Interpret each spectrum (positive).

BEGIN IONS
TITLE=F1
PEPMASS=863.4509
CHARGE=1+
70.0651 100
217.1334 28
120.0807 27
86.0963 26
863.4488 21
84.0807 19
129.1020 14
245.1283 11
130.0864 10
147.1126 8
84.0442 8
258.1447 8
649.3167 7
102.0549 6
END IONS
Small ions: 147.1126 C6H15N2O2+, 130.0864 C6H12NO2+, 129.1020 C6H13N2O+, 120.0807 C8H10N+, 102.0549 C4H8NO2+, 86.0963 C5H12N+, 84.0807 C5H10N+, 84.0442 C4H6NO+, 70.0651 C4H8N+. Often a marker: 120.0807 (phenylalanine immonium), 86.0963 (leucine or isoleucine immonium), 84.0807 (lysine or pipecolate immonium); isomers are possible. RT 3.7 min.

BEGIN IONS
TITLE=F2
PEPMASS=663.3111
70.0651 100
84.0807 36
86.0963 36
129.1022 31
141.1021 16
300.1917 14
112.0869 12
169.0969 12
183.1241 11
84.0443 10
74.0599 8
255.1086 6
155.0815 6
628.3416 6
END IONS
Small ions: 169.0969 C8H13N2O2+, 155.0815 C7H11N2O2+, 141.1021 C7H13N2O+, 129.1022 C6H13N2O+, 112.0869 C5H10N3+, 86.0963 C5H12N+, 84.0807 C5H10N+, 84.0443 C4H6NO+, 74.0599 C3H8NO+, 70.0651 C4H8N+. Often a marker: 86.0963 (leucine or isoleucine immonium), 84.0807 (lysine or pipecolate immonium), 70.0651 (proline immonium); isomers are possible. RT 3.7 min.

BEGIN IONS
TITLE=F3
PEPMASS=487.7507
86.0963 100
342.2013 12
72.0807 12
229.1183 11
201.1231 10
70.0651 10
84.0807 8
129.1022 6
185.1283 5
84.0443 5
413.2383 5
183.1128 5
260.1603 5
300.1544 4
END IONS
Small ions: 129.1022 C6H13N2O+, 86.0963 C5H12N+, 84.0807 C5H10N+, 84.0443 C4H6NO+, 72.0807 C4H10N+, 70.0651 C4H8N+. Often a marker: 86.0963 (leucine or isoleucine immonium); isomers are possible. RT 3.8 min.

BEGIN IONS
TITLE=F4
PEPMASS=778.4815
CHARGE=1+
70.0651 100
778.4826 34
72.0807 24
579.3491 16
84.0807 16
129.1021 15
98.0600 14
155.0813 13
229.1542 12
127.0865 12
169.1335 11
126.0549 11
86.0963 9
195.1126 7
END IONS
Small ions: 169.1335 C9H17N2O+, 155.0813 C7H11N2O2+, 129.1021 C6H13N2O+, 127.0865 C6H11N2O+, 126.0549 C6H8NO2+, 98.0600 C5H8NO+, 86.0963 C5H12N+, 84.0807 C5H10N+, 72.0807 C4H10N+, 70.0651 C4H8N+. Often a marker: 84.0807 (lysine or pipecolate immonium), 70.0651 (proline immonium); isomers are possible. RT 3.8 min.

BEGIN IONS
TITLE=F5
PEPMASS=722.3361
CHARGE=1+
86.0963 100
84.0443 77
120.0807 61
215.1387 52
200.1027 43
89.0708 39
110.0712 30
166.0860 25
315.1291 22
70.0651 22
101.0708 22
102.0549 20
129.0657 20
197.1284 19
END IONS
Ion C32H48N7O12+, likely [M+H]+ of C32H47N7O12; structure open. This scan alone may not settle the call. RT 3.9 min.
Fragment ions: 70.0651 = C4H8N+; 84.0443 = C4H6NO+; 86.0963 = C5H12N+; 89.0708 = C3H9N2O+; 101.0708 = C4H9N2O+; 102.0549 = C4H8NO2+; 110.0712 = C5H8N3+; 120.0807 = C8H10N+; 129.0657 = C5H9N2O2+; 166.0860 = C9H12NO2+; 197.1284 = C10H17N2O2+; 200.1027 = C8H14N3O3+; 215.1387 = C10H19N2O3+

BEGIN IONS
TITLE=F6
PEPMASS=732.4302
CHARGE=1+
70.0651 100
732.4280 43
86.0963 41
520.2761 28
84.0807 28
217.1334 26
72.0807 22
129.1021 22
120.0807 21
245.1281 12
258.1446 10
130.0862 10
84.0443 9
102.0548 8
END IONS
Small ions: 130.0862 C6H12NO2+, 129.1021 C6H13N2O+, 120.0807 C8H10N+, 102.0548 C4H8NO2+, 86.0963 C5H12N+, 84.0807 C5H10N+, 84.0443 C4H6NO+, 72.0807 C4H10N+, 70.0651 C4H8N+. Often a marker: 120.0807 (phenylalanine immonium), 86.0963 (leucine or isoleucine immonium), 84.0807 (lysine or pipecolate immonium); isomers are possible. RT 3.9 min.

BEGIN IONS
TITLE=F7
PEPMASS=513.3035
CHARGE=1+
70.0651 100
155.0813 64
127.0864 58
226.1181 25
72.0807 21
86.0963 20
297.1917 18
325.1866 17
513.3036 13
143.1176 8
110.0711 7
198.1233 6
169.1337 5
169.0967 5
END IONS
Small ions: 155.0813 C7H11N2O2+, 143.1176 C7H15N2O+, 127.0864 C6H11N2O+, 110.0711 C5H8N3+, 86.0963 C5H12N+, 72.0807 C4H10N+, 70.0651 C4H8N+. Often a marker: 86.0963 (leucine or isoleucine immonium), 70.0651 (proline immonium); isomers are possible. Candidate ion formulas, none certain: C23H41N6O7+ (100% of fragment height). RT 3.9 min.

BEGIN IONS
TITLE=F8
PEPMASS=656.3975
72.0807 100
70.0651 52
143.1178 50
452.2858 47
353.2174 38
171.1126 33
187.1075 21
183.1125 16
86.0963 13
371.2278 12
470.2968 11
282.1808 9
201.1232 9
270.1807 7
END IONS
Tentative composition C30H54N7O9+. Another ion of the same compound would help confirm this. RT 3.9 min.
Fragment ions: 70.0651 = C4H8N+; 72.0807 = C4H10N+; 86.0963 = C5H12N+; 143.1178 = C7H15N2O+; 171.1126 = C8H15N2O2+; 183.1125 = C9H15N2O2+; 187.1075 = C8H15N2O3+; 201.1232 = C9H17N2O3+; 270.1807 = C13H24N3O3+; 282.1808 = C14H24N3O3+; 470.2968 = C22H40N5O6+ (C8H14N2O3 lost)

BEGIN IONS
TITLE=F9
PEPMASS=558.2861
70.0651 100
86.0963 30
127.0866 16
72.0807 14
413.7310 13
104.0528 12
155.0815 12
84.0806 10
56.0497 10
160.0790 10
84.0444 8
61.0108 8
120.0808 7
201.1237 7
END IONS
Small ions: 155.0815 C7H11N2O2+, 127.0866 C6H11N2O+, 120.0808 C8H10N+, 86.0963 C5H12N+, 84.0806 C5H10N+, 84.0444 C4H6NO+, 72.0807 C4H10N+, 70.0651 C4H8N+, 56.0497 C3H6N+. Often a marker: 86.0963 (leucine or isoleucine immonium), 70.0651 (proline immonium); isomers are possible. RT 4.0 min.

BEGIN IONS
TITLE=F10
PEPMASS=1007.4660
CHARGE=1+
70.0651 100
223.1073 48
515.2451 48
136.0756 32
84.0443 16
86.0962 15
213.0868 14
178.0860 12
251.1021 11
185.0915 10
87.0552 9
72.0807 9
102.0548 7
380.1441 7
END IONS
Tentative composition C44H67N10O17+. Class: Polypeptides. RT 4.0 min.
Fragment ions: 70.0651 = C4H8N+; 72.0807 = C4H10N+; 84.0443 = C4H6NO+; 86.0962 = C5H12N+; 87.0552 = C3H7N2O+; 102.0548 = C4H8NO2+; 136.0756 = C8H10NO+; 178.0860 = C10H12NO2+; 185.0915 = C8H13N2O3+; 213.0868 = C9H13N2O4+; 223.1073 = C11H15N2O3+; 251.1021 = C12H15N2O4+

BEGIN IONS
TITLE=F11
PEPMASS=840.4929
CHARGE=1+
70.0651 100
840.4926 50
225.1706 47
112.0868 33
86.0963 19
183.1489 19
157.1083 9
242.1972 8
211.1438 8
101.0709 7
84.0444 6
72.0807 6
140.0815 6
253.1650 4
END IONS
Small ions: 157.1083 C6H13N4O+, 140.0815 C6H10N3O+, 112.0868 C5H10N3+, 101.0709 C4H9N2O+, 86.0963 C5H12N+, 84.0444 C4H6NO+, 72.0807 C4H10N+, 70.0651 C4H8N+. Often a marker: 86.0963 (leucine or isoleucine immonium), 70.0651 (proline immonium); isomers are possible. RT 4.0 min.

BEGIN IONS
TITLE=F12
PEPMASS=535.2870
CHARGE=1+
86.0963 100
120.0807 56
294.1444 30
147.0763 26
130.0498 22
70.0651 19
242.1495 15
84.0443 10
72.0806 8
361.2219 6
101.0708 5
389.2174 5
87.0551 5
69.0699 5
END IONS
Small ions: 147.0763 C5H11N2O3+, 130.0498 C5H8NO3+, 120.0807 C8H10N+, 101.0708 C4H9N2O+, 87.0551 C3H7N2O+, 86.0963 C5H12N+, 84.0443 C4H6NO+, 72.0806 C4H10N+, 70.0651 C4H8N+. Often a marker: 120.0807 (phenylalanine immonium), 86.0963 (leucine or isoleucine immonium), 70.0651 (proline immonium); isomers are possible. Candidate ion formulas, none certain: C25H39N6O7+ (98% of fragment height). RT 4.0 min.

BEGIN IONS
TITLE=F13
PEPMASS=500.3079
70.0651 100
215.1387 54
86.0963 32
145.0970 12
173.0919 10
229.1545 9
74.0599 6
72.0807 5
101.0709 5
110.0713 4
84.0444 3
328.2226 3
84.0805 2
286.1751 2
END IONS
Tentative composition C23H42N5O7+. Another ion of the same compound would help confirm this. RT 4.1 min.
Fragment ions: 70.0651 = C4H8N+; 72.0807 = C4H10N+; 74.0599 = C3H8NO+; 86.0963 = C5H12N+; 101.0709 = C4H9N2O+; 145.0970 = C6H13N2O2+; 173.0919 = C7H13N2O3+; 215.1387 = C10H19N2O3+; 229.1545 = C11H21N2O3+

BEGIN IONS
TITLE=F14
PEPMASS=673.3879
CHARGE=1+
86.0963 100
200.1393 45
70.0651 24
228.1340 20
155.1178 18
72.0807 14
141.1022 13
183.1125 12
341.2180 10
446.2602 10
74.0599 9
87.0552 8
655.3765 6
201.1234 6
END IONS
Small ions: 155.1178 C8H15N2O+, 141.1022 C7H13N2O+, 87.0552 C3H7N2O+, 86.0963 C5H12N+, 74.0599 C3H8NO+, 72.0807 C4H10N+, 70.0651 C4H8N+. Often a marker: 86.0963 (leucine or isoleucine immonium), 70.0651 (proline immonium); isomers are possible. RT 4.2 min.

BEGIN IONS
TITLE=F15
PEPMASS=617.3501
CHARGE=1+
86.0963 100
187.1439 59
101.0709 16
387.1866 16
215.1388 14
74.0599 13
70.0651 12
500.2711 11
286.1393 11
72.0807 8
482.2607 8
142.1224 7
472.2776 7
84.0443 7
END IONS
Tentative composition C27H49N6O10+. RT 4.2 min.
Fragment ions: 70.0651 = C4H8N+; 72.0807 = C4H10N+; 74.0599 = C3H8NO+; 84.0443 = C4H6NO+; 86.0963 = C5H12N+; 101.0709 = C4H9N2O+; 142.1224 = C8H16NO+; 187.1439 = C9H19N2O2+; 215.1388 = C10H19N2O3+; 286.1393 = C12H20N3O5+; 387.1866 = C16H27N4O7+; 482.2607 = C22H36N5O7+ (C5H13NO3 lost); 500.2711 = C22H38N5O8+ (C5H11NO2 lost)

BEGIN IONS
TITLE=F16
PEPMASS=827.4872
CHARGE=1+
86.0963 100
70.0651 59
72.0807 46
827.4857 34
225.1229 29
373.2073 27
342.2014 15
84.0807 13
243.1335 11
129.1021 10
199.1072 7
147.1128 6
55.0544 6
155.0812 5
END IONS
Small ions: 155.0812 C7H11N2O2+, 147.1128 C6H15N2O2+, 129.1021 C6H13N2O+, 86.0963 C5H12N+, 84.0807 C5H10N+, 72.0807 C4H10N+, 70.0651 C4H8N+, 55.0544 C4H7+. Often a marker: 86.0963 (leucine or isoleucine immonium), 70.0651 (proline immonium); isomers are possible. RT 4.2 min.

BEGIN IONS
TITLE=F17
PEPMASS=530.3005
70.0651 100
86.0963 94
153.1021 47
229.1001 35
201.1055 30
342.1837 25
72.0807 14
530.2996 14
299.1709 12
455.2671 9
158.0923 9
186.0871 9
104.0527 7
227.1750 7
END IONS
Ion C24H44N5O6S+, likely [M+H]+ of C24H43N5O6S; structure open. RT 4.3 min.
Chance of each structure for C24H43N5O6S [M+H]+: CCC(C)C(N)C(=O)N1CCCC1C(=O)NC(CCSC)C(=O)NCC(=O)NC(CC(C)C)C(=O)O (in silico), p=0.07; CCC(C)C(N)C(=O)NC(C)C(=O)N1CCCC1C(=O)NC(CCSC)C(=O)NC(C(=O)O)C(C)C (in silico), p=0.05; not listed, p=0.88
Fragment ions: 70.0651 = C4H8N+; 72.0807 = C4H10N+; 86.0963 = C5H12N+; 104.0527 = C4H10NS+; 153.1021 = C8H13N2O+; 158.0923 = C6H12N3O2+; 186.0871 = C7H12N3O3+; 201.1055 = C9H17N2OS+; 227.1750 = C12H23N2O2+; 299.1709 = C13H23N4O4+; 342.1837 = C16H28N3O3S+ (C8H16N2O3 lost); 455.2671 = C22H39N4O4S+ (C2H5NO2 lost); 530.2996 = C24H44N5O6S+ precursor

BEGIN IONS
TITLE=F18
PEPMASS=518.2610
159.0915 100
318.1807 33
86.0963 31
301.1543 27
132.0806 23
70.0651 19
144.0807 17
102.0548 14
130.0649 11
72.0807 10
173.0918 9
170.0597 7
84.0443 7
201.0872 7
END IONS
Tentative composition C25H36N5O7+. Another ion of the same compound would help confirm this. RT 4.3 min.
Fragment ions: 70.0651 = C4H8N+; 72.0807 = C4H10N+; 84.0443 = C4H6NO+; 86.0963 = C5H12N+; 102.0548 = C4H8NO2+; 130.0649 = C9H8N+; 132.0806 = C9H10N+; 144.0807 = C10H10N+; 159.0915 = C10H11N2+; 170.0597 = C11H8NO+; 173.0918 = C7H13N2O3+; 201.0872 = C8H13N2O4+; 301.1543 = C17H21N2O3+; 318.1807 = C17H24N3O3+

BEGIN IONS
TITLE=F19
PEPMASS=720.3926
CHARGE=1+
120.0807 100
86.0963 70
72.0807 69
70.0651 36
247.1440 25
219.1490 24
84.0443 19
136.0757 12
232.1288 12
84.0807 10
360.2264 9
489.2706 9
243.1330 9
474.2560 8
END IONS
Ion C34H54N7O10+, likely [M+H]+ of C34H53N7O10; structure open. RT 4.3 min.
Chance of each structure for C34H53N7O10 [M+H]+: CC(C)CC(NC(=O)C(Cc1ccccc1)NC(=O)C(N)C(C)C)C(=O)NC(CCC(=O)O)C(=O)NC(CC(N)=O)C(=O)NC(C(=O)O)C(C)C (in silico), p=0.15; not listed, p=0.85
Fragment ions: 70.0651 = C4H8N+; 72.0807 = C4H10N+; 84.0443 = C4H6NO+; 84.0807 = C5H10N+; 86.0963 = C5H12N+; 120.0807 = C8H10N+; 136.0757 = C8H10NO+; 219.1490 = C13H19N2O+; 232.1288 = C9H18N3O4+; 243.1330 = C11H19N2O4+; 247.1440 = C14H19N2O2+; 474.2560 = C20H36N5O8+

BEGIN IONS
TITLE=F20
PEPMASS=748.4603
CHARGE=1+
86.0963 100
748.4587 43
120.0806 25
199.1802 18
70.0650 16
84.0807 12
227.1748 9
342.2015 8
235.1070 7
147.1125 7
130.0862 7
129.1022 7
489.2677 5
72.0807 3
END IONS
Small ions: 147.1125 C6H15N2O2+, 130.0862 C6H12NO2+, 129.1022 C6H13N2O+, 120.0806 C8H10N+, 86.0963 C5H12N+, 84.0807 C5H10N+, 70.0650 C4H8N+. Often a marker: 120.0806 (phenylalanine immonium), 86.0963 (leucine or isoleucine immonium), 70.0650 (proline immonium); isomers are possible. RT 4.4 min.

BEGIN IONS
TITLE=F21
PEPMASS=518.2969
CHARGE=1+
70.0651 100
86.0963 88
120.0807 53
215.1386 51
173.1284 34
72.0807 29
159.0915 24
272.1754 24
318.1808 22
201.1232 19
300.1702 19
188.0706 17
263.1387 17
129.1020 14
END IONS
Ion C26H40N5O6+, likely [M+H]+ of C26H39N5O6; structure open. RT 4.5 min.
Fragment ions: 70.0651 = C4H8N+; 72.0807 = C4H10N+; 86.0963 = C5H12N+; 120.0807 = C8H10N+; 129.1020 = C6H13N2O+; 159.0915 = C10H11N2+; 173.1284 = C8H17N2O2+; 188.0706 = C11H10NO2+; 201.1232 = C9H17N2O3+; 215.1386 = C10H19N2O3+; 263.1387 = C14H19N2O3+; 272.1754 = C16H22N3O+; 300.1702 = C17H22N3O2+; 318.1808 = C17H24N3O3+

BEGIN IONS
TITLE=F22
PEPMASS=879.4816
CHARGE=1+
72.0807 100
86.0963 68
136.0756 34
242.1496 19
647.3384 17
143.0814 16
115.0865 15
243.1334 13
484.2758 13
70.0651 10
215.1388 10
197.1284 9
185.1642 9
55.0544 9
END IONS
Tentative composition C41H67N8O13+. RT 4.5 min.
Fragment ions: 55.0544 = C4H7+; 70.0651 = C4H8N+; 72.0807 = C4H10N+; 86.0963 = C5H12N+; 115.0865 = C5H11N2O+; 136.0756 = C8H10NO+; 143.0814 = C6H11N2O2+; 185.1642 = C10H21N2O+; 197.1284 = C10H17N2O2+; 215.1388 = C10H19N2O3+; 242.1496 = C11H20N3O3+; 243.1334 = C11H19N2O4+

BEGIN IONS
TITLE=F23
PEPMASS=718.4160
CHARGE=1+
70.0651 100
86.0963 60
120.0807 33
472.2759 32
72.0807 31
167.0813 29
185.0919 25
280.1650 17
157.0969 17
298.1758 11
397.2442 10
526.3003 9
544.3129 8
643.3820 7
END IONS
Ion C35H56N7O9+, likely [M+H]+ of C35H55N7O9; structure open. RT 4.5 min.
Fragment ions: 70.0651 = C4H8N+; 72.0807 = C4H10N+; 86.0963 = C5H12N+; 120.0807 = C8H10N+; 157.0969 = C7H13N2O2+; 167.0813 = C8H11N2O2+; 185.0919 = C8H13N2O3+; 280.1650 = C14H22N3O3+; 298.1758 = C14H24N3O4+; 472.2759 = C21H38N5O7+; 544.3129 = C28H42N5O6+ (C7H14N2O3 lost)

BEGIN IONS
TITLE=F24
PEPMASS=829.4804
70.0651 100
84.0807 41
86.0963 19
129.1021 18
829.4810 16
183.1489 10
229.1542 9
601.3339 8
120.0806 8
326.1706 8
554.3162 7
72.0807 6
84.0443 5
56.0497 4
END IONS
Small ions: 129.1021 C6H13N2O+, 120.0806 C8H10N+, 86.0963 C5H12N+, 84.0807 C5H10N+, 72.0807 C4H10N+, 70.0651 C4H8N+. Often a marker: 86.0963 (leucine or isoleucine immonium), 84.0807 (lysine or pipecolate immonium), 70.0651 (proline immonium); isomers are possible. RT 4.5 min.

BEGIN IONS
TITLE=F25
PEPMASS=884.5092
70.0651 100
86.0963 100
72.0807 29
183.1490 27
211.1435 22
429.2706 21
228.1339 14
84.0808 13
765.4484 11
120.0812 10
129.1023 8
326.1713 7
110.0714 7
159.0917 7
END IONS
Small ions: 159.0917 C10H11N2+, 129.1023 C6H13N2O+, 120.0812 C8H10N+, 110.0714 C5H8N3+, 86.0963 C5H12N+, 84.0808 C5H10N+, 72.0807 C4H10N+, 70.0651 C4H8N+. Often a marker: 86.0963 (leucine or isoleucine immonium), 70.0651 (proline immonium); isomers are possible. RT 4.6 min.

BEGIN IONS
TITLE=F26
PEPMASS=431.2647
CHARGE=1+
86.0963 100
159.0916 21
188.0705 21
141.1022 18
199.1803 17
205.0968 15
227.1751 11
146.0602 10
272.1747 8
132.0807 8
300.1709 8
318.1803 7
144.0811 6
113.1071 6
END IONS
Tentatively CCC(C)C(NC(=O)C(N)CC(C)C)C(=O)NC(Cc1c[nH]c2ccccc12)C(=O)O or a related isomer (C23H34N4O4, [M+H]+). RT 4.6 min.
Chance of each structure for C23H34N4O4 [M+H]+: CC(C)CC(N)C(=O)NC(CC(C)C)C(=O)NC(Cc1c[nH]c2ccccc12)C(=O)O, p=0.07; CCC(C)C(NC(=O)C(N)CC(C)C)C(=O)NC(Cc1c[nH]c2ccccc12)C(=O)O, p=0.04; not listed, p=0.89
Fragment ions: 86.0963 = C5H12N+; 113.1071 = C6H13N2+; 132.0807 = C9H10N+; 141.1022 = C7H13N2O+; 144.0811 = C10H10N+; 146.0602 = C9H8NO+; 159.0916 = C10H11N2+; 188.0705 = C11H10NO2+; 199.1803 = C11H23N2O+; 205.0968 = C11H13N2O2+; 227.1751 = C12H23N2O2+; 272.1747 = C16H22N3O+ (C7H13NO3 lost); 300.1709 = C17H22N3O2+ (C6H13NO2 lost); 318.1803 = C17H24N3O3+ (C6H11NO lost)

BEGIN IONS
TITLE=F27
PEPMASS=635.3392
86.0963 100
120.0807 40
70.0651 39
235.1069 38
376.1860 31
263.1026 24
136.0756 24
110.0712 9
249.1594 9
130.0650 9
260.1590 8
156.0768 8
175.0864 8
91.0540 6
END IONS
Ion C30H47N6O9+, likely [M+H]+ of C30H46N6O9; structure open. RT 4.6 min.
Fragment ions: 70.0651 = C4H8N+; 86.0963 = C5H12N+; 91.0540 = C7H7+; 110.0712 = C5H8N3+; 120.0807 = C8H10N+; 130.0650 = C9H8N+; 136.0756 = C8H10NO+; 156.0768 = C6H10N3O2+; 175.0864 = C10H11N2O+; 235.1069 = C12H15N2O3+; 249.1594 = C14H21N2O2+; 263.1026 = C13H15N2O4+; 376.1860 = C19H26N3O5+

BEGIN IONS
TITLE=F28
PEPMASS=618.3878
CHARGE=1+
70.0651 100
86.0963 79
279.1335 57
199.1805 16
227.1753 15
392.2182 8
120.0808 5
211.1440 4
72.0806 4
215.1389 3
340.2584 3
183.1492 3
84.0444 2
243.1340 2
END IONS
Small ions: 86.0963 C5H12N+, 70.0651 C4H8N+. Often a marker: 86.0963 (leucine or isoleucine immonium), 70.0651 (proline immonium); isomers are possible. RT 4.6 min.

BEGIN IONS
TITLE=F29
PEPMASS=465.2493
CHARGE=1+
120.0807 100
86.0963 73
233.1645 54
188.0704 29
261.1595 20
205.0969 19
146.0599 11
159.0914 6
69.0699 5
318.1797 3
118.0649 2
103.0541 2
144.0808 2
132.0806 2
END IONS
Ion C26H33N4O4+, likely [M+H]+ of C26H32N4O4; structure open. RT 4.7 min.
Chance of each structure for C26H32N4O4 [M+H]+: CCC(C)C(NC(=O)C(N)Cc1ccccc1)C(=O)NC(Cc1c[nH]c2ccccc12)C(=O)O, p=0.30; CCC(C)C(N)C(=O)NC(Cc1ccccc1)C(=O)NC(Cc1c[nH]c2ccccc12)C(=O)O, p=0.05; not listed, p=0.65
Fragment ions: 69.0699 = C5H9+; 86.0963 = C5H12N+; 120.0807 = C8H10N+; 146.0599 = C9H8NO+; 159.0914 = C10H11N2+; 188.0704 = C11H10NO2+; 205.0969 = C11H13N2O2+; 233.1645 = C14H21N2O+; 261.1595 = C15H21N2O2+

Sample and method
Organism or sample type: Mus musculus
MS platform: Q Exactive
Extract: 70% methanol
Material: duodenum
Genotype: wild type
Project: BAAT knockout mouse metabolome
